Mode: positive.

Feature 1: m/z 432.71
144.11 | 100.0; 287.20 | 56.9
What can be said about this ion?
Likely multiply charged ion. This ion alone may not settle the call. Confidence 0.90. Eluted at 480 s. Collision energy 20.

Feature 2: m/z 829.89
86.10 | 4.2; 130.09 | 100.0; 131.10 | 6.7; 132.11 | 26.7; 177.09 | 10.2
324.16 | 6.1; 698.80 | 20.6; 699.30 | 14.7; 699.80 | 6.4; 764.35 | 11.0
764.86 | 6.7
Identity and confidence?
Likely multiply charged ion. This ion alone may not settle the call. Confidence 0.90. The spectrum may be mixed. Eluted at 558 s. Collision energy 20.

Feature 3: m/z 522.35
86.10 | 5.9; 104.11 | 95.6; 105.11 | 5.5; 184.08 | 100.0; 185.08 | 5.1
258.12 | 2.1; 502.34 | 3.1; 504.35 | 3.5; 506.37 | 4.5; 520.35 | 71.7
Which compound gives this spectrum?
The ion is C26H53NO7P+. This scan alone may not settle the call. Eluted at 448 s. Collision energy 20.

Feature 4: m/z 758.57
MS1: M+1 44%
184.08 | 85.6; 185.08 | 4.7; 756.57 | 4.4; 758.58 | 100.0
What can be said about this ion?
The ion is C42H81NO8P+. This scan alone may not settle the call. Eluted at 481 s. Collision energy 20.

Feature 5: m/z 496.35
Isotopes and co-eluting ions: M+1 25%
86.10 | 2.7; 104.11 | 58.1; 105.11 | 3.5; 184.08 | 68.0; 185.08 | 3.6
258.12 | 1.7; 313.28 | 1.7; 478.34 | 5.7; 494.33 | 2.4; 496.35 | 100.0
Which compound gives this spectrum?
Best ion formula, uncertain: C31H46NO4+. Possibly formed in the source. Eluted at 441 s. Collision energy 20.

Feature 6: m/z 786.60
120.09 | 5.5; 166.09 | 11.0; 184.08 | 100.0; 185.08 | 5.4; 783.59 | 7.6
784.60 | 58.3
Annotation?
The ion is C44H85NO8P+. This scan alone may not settle the call. Eluted at 538 s. Collision energy 20.

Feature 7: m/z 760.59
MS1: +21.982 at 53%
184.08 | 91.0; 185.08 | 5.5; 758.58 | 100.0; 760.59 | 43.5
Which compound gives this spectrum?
The ion is C42H83NO8P+. This scan alone may not settle the call. Eluted at 519 s. Collision energy 20.

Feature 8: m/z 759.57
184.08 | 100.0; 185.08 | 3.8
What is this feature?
The ion is C42H81NO8P+. The selected precursor is its M+1 isotope peak. Eluted at 472 s. Collision energy 20.

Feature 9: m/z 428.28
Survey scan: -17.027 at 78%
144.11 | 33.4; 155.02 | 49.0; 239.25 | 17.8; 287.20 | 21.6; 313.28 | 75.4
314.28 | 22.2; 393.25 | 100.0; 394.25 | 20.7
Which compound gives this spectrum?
Best ion formula, uncertain: C19H43NO7P+. This ion alone may not settle the call. Eluted at 480 s. Collision energy 20.

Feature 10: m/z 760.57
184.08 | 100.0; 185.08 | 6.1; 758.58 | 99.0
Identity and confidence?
Best ion formula, uncertain: C42H81NO8P+. The selected precursor is its M+2 isotope peak. Eluted at 435 s. Collision energy 20.

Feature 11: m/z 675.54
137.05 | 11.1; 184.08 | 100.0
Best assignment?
The ion is C37H76N2O6P+. This scan alone may not settle the call. Eluted at 458 s. Collision energy 20.

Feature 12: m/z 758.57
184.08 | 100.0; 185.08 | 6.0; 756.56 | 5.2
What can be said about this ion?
Best ion formula, uncertain: C42H81NO8P+. This scan alone may not settle the call. Eluted at 501 s. Collision energy 20.

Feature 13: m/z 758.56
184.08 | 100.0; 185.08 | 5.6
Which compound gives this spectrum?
Best ion formula, uncertain: C42H81NO8P+. This scan alone may not settle the call. Eluted at 511 s. Collision energy 20.

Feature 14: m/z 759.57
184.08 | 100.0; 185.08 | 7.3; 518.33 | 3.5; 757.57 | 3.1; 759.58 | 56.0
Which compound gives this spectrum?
The ion is C42H81NO8P+. The selected precursor is its M+1 isotope peak. Eluted at 419 s. Collision energy 20.

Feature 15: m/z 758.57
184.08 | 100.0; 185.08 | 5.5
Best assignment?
The ion is C42H81NO8P+. This scan alone may not settle the call. Eluted at 488 s. Collision energy 20.

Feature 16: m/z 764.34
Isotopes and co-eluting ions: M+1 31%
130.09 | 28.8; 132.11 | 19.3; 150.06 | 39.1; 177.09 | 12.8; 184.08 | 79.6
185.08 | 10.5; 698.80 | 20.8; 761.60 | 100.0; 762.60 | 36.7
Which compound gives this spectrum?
Likely multiply charged ion. This ion alone may not settle the call. Confidence 0.90. Eluted at 555 s. Collision energy 20.

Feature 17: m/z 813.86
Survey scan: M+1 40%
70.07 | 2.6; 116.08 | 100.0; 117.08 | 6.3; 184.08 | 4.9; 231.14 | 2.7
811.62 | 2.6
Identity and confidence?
Likely multiply charged ion. This ion alone may not settle the call. Confidence 0.90. Eluted at 542 s. Collision energy 20.

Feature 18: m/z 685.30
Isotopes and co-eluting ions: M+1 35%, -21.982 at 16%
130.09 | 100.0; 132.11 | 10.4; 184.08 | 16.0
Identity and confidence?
Likely multiply charged ion. This ion alone may not settle the call. Confidence 0.90. Eluted at 559 s. Collision energy 20.

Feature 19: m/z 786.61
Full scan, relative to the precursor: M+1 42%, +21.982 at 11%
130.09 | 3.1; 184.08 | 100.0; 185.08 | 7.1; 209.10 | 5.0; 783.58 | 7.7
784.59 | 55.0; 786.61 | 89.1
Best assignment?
The ion is C44H85NO8P+. This scan alone may not settle the call. Eluted at 561 s. Collision energy 20.

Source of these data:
Sample origin: Homo sapiens
Instrument: Bruker Impact II QqTOF
Study design: Serum metabolomics of adults with NAFLD-related cirrhosis, grouped as compensated or decompensated at baseline. The study asks whether serum metabolic signatures support gut microbial signatures of hepatic decompensation.
Clinical group: compensated NAFLD-related cirrhosis
Method: HILIC; SeQuant ZIC-pHILIC Column; Bruker Impact II QqTOF
Material: serum
This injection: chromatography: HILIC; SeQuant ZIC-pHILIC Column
Project: Cirrhosis-related metabolomics study
